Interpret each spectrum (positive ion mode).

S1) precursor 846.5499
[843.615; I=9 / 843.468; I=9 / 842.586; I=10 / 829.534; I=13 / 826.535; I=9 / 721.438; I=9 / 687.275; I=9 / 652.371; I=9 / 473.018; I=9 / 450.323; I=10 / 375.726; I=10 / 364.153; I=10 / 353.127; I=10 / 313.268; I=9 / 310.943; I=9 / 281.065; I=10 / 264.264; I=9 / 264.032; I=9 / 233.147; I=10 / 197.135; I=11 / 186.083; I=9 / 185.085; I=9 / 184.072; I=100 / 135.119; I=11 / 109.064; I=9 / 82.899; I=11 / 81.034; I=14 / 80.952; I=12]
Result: Best ion formula, uncertain: C44H81NO12P+. It comes off at 8.8 min.

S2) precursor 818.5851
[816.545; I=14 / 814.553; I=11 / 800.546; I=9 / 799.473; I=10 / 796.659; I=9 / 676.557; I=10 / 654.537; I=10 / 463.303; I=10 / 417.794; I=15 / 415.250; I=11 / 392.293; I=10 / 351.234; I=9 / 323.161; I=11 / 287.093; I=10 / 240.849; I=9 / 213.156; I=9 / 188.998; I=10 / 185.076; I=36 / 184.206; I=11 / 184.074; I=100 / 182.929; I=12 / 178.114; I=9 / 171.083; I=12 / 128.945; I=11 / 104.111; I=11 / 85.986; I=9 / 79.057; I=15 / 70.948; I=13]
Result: Ion formula C44H85NO10P+; adduct and structure open. A better scan would help confirm this. It comes off at 8.9 min.

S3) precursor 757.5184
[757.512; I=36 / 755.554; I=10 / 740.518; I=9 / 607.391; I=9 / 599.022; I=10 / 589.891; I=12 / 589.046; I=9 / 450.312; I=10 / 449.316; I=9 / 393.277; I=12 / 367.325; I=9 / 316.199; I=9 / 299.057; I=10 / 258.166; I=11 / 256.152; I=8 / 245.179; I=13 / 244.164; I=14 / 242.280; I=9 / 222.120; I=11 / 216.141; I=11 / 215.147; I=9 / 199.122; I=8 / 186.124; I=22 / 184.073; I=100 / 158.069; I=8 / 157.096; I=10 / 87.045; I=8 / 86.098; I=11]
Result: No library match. Formula: undetermined. It comes off at 9.7 min.

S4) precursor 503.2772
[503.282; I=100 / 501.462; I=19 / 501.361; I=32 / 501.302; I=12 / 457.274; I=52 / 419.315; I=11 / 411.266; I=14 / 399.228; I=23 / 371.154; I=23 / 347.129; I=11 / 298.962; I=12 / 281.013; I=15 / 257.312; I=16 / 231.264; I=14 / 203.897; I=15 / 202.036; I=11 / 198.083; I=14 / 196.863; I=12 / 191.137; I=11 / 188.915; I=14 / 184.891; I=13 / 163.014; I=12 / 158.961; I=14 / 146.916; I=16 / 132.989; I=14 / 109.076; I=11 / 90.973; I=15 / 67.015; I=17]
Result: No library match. Formula: undetermined. Losses from the precursor: CH2O2 to 457.274. Small ions: 109.076 C6H9N2+. It comes off at 12.8 min.

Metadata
Species: Mus musculus
MS platform: maXis
Run details: extract: ethanol-water (9:1); sex: female; genotype: germ free; health: healthy; method: extraction ethanol-water (9:1); C18 positive ESI
Title: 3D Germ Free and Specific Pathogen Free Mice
Tags: mouse
